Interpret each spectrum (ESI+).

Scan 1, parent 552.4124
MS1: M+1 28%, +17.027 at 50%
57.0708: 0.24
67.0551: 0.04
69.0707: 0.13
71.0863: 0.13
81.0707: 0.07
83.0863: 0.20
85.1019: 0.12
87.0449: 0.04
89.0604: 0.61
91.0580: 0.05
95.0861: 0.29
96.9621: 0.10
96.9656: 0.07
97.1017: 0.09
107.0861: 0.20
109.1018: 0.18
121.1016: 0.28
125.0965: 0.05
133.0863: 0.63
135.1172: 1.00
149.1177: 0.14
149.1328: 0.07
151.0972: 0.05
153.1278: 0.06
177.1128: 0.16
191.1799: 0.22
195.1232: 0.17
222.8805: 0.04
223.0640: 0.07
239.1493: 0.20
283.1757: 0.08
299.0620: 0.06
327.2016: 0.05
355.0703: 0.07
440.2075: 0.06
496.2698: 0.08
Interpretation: Best ion formula, uncertain: C28H58NO9+. RT 13.8 min. CE 27.5.
Peaks: 327.2016: C14H31O8+; 283.1757: C12H27O7+; 239.1493: C10H23O6+; 195.1232: C8H19O5+; 191.1799: C14H23+; 177.1128: C8H17O4+; 153.1278: C10H17O+; 151.0972: C6H15O4+; 149.1328: C11H17+; 149.1177: C7H17O3+; 135.1172: C10H15+; 133.0863: C6H13O3+; 125.0965: C8H13O+; 121.1016: C9H13+; 109.1018: C8H13+; 107.0861: C8H11+; 97.1017: C7H13+; 95.0861: C7H11+; 89.0604: C4H9O2+; 85.1019: C6H13+; 83.0863: C6H11+; 81.0707: C6H9+; 71.0863: C5H11+; 69.0707: C5H9+; 67.0551: C5H7+; 57.0708: C4H9+

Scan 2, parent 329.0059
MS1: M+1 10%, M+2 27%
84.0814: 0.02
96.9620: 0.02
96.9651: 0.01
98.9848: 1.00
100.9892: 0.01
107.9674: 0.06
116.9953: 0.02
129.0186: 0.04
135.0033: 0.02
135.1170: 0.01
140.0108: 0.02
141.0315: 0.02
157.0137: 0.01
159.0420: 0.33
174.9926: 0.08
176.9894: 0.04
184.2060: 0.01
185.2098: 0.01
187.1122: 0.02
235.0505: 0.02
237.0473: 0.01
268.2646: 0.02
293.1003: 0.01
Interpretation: Best ion formula, uncertain: C9H19Cl3O4P+. What was isolated is the M+2 isotope of that ion. RT 13.9 min. CE 27.5.

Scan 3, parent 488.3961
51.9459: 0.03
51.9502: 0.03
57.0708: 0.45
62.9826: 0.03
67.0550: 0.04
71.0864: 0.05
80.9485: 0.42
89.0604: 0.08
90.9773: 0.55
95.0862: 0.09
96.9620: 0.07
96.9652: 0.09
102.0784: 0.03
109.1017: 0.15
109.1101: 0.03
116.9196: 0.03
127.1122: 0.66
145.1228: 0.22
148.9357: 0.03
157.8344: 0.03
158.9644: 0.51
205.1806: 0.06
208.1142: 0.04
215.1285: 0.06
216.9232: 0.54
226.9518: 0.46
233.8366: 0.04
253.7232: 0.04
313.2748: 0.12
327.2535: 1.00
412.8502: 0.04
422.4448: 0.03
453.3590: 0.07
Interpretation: Best ion formula, uncertain: C27H54NO6+. The spectrum may be mixed. RT 13.8 min. CE 27.5.
Peaks: 453.3590: C27H49O5+ (loss of H2O + NH3); 327.2535: C19H35O4+; 313.2748: C19H37O3+; 215.1285: C11H19O4+; 205.1806: C11H25O3+; 145.1228: C8H17O2+; 127.1122: C8H15O+; 109.1017: C8H13+; 95.0862: C7H11+; 71.0864: C5H11+; 67.0550: C5H7+; 57.0708: C4H9+

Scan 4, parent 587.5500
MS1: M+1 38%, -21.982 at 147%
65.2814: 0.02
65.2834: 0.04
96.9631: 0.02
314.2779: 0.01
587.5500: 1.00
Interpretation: Ion formula C36H72N2NaO2+; adduct and structure open. This ion alone may not settle the call. RT 13.8 min. CE 27.5.

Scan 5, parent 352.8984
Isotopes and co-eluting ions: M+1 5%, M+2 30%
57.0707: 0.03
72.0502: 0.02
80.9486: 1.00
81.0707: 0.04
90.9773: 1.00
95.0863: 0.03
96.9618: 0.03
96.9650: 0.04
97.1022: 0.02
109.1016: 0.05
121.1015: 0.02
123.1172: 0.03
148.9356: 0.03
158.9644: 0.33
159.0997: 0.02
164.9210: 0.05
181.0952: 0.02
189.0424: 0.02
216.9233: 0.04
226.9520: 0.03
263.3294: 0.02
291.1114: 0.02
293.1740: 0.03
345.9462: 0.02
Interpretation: Reads as inorganic or metal-containing ion. RT 13.8 min. CE 27.5.

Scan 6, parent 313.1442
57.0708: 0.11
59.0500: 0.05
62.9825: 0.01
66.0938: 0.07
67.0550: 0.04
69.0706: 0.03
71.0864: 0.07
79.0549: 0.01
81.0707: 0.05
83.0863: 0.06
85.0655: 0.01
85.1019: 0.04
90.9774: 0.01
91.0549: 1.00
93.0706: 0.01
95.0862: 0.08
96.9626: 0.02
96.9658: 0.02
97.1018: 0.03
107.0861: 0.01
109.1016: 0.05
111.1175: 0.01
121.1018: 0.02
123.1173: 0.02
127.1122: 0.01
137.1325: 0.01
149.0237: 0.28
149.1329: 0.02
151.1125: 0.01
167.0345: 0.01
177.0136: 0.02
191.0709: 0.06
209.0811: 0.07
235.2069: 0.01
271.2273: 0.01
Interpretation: Likely Benzyl butyl phthalate, CCCCOC(=O)c1ccccc1C(=O)OCc1ccccc1 or a close isomer (C19H20O4, [M+H]+). Class: Benzene and substituted derivatives. The spectrum may be mixed. RT 13.7 min. CE 27.5.
Structure candidates for C19H20O4 [M+H]+, most likely first: Benzyl butyl phthalate, CCCCOC(=O)c1ccccc1C(=O)OCc1ccccc1 (89%); not listed (11%)
Peaks: 209.0811: C11H13O4+; 191.0709: C11H11O3+; 149.0237: C8H5O3+; 109.1016: C8H13+; 95.0862: C7H11+; 91.0549: C7H7+; 85.1019: C6H13+; 83.0863: C6H11+; 81.0707: C6H9+; 71.0864: C5H11+; 59.0500: C3H7O+; 57.0708: C4H9+

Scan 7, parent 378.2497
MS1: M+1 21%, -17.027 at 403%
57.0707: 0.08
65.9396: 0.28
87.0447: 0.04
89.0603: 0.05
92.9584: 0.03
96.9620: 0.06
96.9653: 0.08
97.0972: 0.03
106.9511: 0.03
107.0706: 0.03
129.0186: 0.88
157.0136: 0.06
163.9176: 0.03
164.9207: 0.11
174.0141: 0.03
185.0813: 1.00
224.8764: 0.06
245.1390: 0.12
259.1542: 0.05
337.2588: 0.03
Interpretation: [M+NH4]+ of C18H32O7, probably Tributyl citrate, CCCCOC(=O)CC(O)(CC(=O)OCCCC)C(=O)OCCCC. RT 13.9 min. CE 27.5.
Structure candidates for C18H32O7 [M+NH4]+, most likely first: Tributyl citrate, CCCCOC(=O)CC(O)(CC(=O)OCCCC)C(=O)OCCCC (71%); tris(2-methylpropyl) 2-hydroxypropane-1,2,3-tricarboxylate, CC(C)COC(=O)CC(O)(CC(=O)OCC(C)C)C(=O)OCC(C)C (5%); dibutyl 2-(1-butylperoxyethenyl)-2-hydroxybutanedioate, C=C(OOCCCC)C(O)(CC(=O)OCCCC)C(=O)OCCCC (3%); not listed (21%)
Peaks: 259.1542: C13H23O5+; 245.1390: C12H21O5+ (*C(O)(CC(=O)OCCCC)C(=O)OCCCC); 185.0813: C9H13O4+; 157.0136: C6H5O5+; 129.0186: C5H5O4+; 89.0603: C4H9O2+; 57.0707: C4H9+ (*CCCC)

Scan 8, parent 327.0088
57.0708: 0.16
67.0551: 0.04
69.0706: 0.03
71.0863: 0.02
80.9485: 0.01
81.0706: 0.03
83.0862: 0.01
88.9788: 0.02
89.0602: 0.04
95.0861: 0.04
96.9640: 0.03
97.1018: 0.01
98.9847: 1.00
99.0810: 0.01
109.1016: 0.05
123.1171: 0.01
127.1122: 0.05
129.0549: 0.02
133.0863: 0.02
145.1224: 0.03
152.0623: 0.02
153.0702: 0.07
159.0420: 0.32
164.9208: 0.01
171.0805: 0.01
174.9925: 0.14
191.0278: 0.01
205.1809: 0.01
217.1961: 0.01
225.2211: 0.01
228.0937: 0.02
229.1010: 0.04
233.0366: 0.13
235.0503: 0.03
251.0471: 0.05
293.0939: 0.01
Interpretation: Best ion formula, uncertain: C9H19Cl3O4P+. The spectrum may be mixed. RT 13.9 min. CE 27.5.

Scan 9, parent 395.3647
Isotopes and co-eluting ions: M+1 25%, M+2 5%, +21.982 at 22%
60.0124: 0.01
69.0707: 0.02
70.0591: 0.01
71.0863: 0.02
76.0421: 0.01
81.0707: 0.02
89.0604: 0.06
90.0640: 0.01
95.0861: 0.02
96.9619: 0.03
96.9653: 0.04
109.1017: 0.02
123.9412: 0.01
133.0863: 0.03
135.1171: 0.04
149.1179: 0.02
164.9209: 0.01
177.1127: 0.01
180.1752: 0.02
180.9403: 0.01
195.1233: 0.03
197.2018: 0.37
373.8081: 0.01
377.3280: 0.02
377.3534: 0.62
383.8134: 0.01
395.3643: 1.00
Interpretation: Best ion formula, uncertain: C24H47N2O2+. RT 13.7 min. CE 27.5.
Structure candidates for C24H46N2O2 [M+H]+, most likely first: 1,14-diazacyclohexacosane-2,15-dione, O=C1CCCCCCCCCCCNC(=O)CCCCCCCCCCCN1 (35%); not listed (65%)
Peaks: 395.3643: precursor; 377.3534: C24H45N2O+ (loss of H2O); 197.2018: C12H25N2+; 135.1171: C10H15+

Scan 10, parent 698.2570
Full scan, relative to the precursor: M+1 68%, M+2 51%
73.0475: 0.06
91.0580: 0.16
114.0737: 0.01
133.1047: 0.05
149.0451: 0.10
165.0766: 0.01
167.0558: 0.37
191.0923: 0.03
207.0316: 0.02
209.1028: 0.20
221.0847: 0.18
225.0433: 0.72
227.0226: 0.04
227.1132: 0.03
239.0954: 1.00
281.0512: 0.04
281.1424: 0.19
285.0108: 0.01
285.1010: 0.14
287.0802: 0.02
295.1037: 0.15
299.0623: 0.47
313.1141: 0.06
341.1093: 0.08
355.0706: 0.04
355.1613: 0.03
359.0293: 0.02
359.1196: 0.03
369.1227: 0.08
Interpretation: Reads as siloxane background ion. RT 13.9 min. CE 27.5.

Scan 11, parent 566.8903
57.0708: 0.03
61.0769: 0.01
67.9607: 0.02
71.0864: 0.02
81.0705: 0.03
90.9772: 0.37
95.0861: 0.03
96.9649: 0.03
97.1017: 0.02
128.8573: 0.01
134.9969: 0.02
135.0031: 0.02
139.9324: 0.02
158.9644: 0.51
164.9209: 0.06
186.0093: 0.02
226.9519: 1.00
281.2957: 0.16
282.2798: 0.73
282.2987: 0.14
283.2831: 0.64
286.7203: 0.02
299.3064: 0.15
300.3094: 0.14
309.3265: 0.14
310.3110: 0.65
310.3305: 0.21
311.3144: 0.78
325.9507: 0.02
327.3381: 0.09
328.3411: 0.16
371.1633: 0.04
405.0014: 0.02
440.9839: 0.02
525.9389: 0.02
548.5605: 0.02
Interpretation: Probably not a sample metabolite as such: salt cluster ion, C8O8F12Na5+. The spectrum may be mixed. RT 13.8 min. CE 27.5.

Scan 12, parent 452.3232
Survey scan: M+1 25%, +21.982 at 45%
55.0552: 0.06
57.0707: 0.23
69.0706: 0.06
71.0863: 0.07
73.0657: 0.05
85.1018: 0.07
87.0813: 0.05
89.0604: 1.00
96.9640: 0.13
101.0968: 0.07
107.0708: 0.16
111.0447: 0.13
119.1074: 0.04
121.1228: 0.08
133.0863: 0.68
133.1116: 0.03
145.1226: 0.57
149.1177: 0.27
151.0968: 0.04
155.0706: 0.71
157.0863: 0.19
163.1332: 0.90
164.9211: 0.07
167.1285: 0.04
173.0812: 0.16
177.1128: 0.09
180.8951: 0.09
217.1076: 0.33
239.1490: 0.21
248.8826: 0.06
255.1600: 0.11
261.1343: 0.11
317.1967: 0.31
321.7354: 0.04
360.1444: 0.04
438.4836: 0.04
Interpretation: [M+NH4]+ of C22H42O8, probably Bis[2-(2-butoxyethoxy)ethyl] hexandioate, CCCCOCCOCCOC(=O)CCCCC(=O)OCCOCCOCCCC. RT 13.7 min. CE 27.5.
Structure candidates for C22H42O8 [M+NH4]+, most likely first: Bis[2-(2-butoxyethoxy)ethyl] hexandioate, CCCCOCCOCCOC(=O)CCCCC(=O)OCCOCCOCCCC (72%); not listed (28%)
Peaks: 239.1490: C10H23O6+; 217.1076: C10H17O5+; 177.1128: C8H17O4+; 173.0812: C8H13O4+; 163.1332: C8H19O3+ (*OCCOCCOCCCC); 157.0863: C8H13O3+; 155.0706: C8H11O3+; 149.1177: C7H17O3+; 145.1226: C8H17O2+ (*CCOCCOCCCC); 133.0863: C6H13O3+; 111.0447: C6H7O2+; 107.0708: C4H11O3+; 101.0968: C6H13O+ (*CCOCCCC); 89.0604: C4H9O2+; 87.0813: C5H11O+ (*COCCCC); 85.1018: C6H13+; 73.0657: C4H9O+ (*OCCCC); 71.0863: C5H11+; 69.0706: C5H9+; 57.0707: C4H9+ (*CCCC); 55.0552: C4H7+

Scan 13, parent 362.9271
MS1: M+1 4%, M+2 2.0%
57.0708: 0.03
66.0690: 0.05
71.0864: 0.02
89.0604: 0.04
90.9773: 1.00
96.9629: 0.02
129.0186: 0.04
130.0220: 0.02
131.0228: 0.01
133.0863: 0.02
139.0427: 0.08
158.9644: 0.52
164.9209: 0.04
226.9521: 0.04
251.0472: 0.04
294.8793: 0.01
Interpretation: Probably not a sample metabolite as such: salt cluster ion, C5H5O10Na6+. RT 13.8 min. CE 27.5.

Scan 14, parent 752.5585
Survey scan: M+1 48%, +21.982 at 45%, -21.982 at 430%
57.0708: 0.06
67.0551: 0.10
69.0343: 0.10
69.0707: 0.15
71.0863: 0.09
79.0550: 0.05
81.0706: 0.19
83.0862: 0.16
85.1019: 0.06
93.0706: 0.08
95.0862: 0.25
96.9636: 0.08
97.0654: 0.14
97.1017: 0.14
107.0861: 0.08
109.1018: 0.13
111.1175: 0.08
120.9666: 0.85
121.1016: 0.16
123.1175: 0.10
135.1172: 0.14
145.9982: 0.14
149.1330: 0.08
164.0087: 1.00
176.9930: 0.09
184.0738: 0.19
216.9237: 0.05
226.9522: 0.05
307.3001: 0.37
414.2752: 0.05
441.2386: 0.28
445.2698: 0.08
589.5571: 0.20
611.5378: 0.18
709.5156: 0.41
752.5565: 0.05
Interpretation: Best ion formula, uncertain: C41H80NNaO7P+. This scan alone may not settle the call. RT 13.7 min. CE 27.5.
Peaks: 752.5565: precursor; 709.5156: C39H75NaO7P+ (loss of C2H5N); 611.5378: C39H72NaO3+; 589.5571: C39H73O3+; 445.2698: C21H43NaO6P+; 441.2386: C21H39NaO6P+; 414.2752: C20H42NNaO4P+; 307.3001: C21H39O+; 176.9930: C3H7NaO5P+; 164.0087: C2H8NNaO4P+; 149.1330: C11H17+; 145.9982: C2H6NNaO3P+; 135.1172: C10H15+; 123.1175: C9H15+; 121.1016: C9H13+; 111.1175: C8H15+; 109.1018: C8H13+; 107.0861: C8H11+; 97.1017: C7H13+; 97.0654: C6H9O+; 95.0862: C7H11+; 93.0706: C7H9+; 85.1019: C6H13+; 83.0862: C6H11+; 81.0706: C6H9+; 79.0550: C6H7+; 71.0863: C5H11+; 69.0707: C5H9+; 69.0343: C4H5O+; 67.0551: C5H7+; 57.0708: C4H9+

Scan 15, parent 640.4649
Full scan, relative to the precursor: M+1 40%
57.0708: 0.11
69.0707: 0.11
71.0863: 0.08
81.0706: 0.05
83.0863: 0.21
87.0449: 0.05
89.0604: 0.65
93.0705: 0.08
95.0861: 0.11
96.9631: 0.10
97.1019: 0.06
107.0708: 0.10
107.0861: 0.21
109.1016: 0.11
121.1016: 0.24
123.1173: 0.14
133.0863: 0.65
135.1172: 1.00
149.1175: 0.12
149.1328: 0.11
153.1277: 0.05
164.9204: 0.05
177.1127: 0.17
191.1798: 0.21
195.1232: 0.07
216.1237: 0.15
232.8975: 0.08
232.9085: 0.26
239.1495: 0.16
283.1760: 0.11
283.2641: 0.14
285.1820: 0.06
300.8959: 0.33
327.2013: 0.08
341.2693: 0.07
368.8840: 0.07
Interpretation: Best ion formula, uncertain: C32H66NO11+. This spectrum alone may not be enough to confirm it. RT 13.8 min. CE 27.5.
Peaks: 341.2693: C20H37O4+; 327.2013: C14H31O8+; 283.2641: C18H35O2+; 283.1760: C12H27O7+; 239.1495: C10H23O6+; 216.1237: C10H18NO4+; 195.1232: C8H19O5+; 191.1798: C14H23+; 177.1127: C8H17O4+; 153.1277: C10H17O+; 149.1328: C11H17+; 149.1175: C7H17O3+; 135.1172: C10H15+; 133.0863: C6H13O3+; 123.1173: C9H15+; 121.1016: C9H13+; 109.1016: C8H13+; 107.0861: C8H11+; 107.0708: C4H11O3+; 97.1019: C7H13+; 95.0861: C7H11+; 93.0705: C7H9+; 89.0604: C4H9O2+; 87.0449: C4H7O2+; 83.0863: C6H11+; 81.0706: C6H9+; 71.0863: C5H11+; 69.0707: C5H9+; 57.0708: C4H9+

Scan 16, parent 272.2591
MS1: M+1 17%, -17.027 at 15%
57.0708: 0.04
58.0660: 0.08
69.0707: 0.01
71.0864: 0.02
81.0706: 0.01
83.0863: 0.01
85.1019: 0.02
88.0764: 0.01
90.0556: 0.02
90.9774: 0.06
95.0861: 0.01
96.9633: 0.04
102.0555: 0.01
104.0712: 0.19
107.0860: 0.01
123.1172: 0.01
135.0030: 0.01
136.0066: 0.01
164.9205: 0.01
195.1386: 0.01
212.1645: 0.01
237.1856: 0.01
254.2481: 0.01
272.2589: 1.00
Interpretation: Likely 2-(Dodecyldimethylammonio)acetate, CCCCCCCCCCCC[N+](C)(C)CC(=O)[O-] or a close isomer (C16H33NO2, [M+H]+). RT 13.8 min. CE 27.5.
Structure candidates for C16H33NO2 [M+H]+, most likely first: 2-(Dodecyldimethylammonio)acetate, CCCCCCCCCCCC[N+](C)(C)CC(=O)[O-] (72%); not listed (28%)
Peaks: 272.2589: precursor; 254.2481: C16H32NO+ (loss of H2O); 123.1172: C9H15+; 104.0712: C4H10NO2+; 95.0861: C7H11+; 90.0556: C3H8NO2+; 85.1019: C6H13+; 83.0863: C6H11+; 81.0706: C6H9+; 71.0864: C5H11+; 58.0660: C3H8N+; 57.0708: C4H9+

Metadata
Organism: Homo sapiens
MS platform: Thermo Q Exactive Orbitrap
Study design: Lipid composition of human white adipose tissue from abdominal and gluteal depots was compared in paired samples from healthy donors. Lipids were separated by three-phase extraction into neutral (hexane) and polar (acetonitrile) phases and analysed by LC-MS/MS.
Sample metadata: material: adipose tissue; extract: acetonitrile phase (polar lipids); clinical group: healthy; chromatography: Reversed phase; Thermo Accucore C18 (150 x 2.1mm,2.6um); sample source: Gluteal WAT
Project: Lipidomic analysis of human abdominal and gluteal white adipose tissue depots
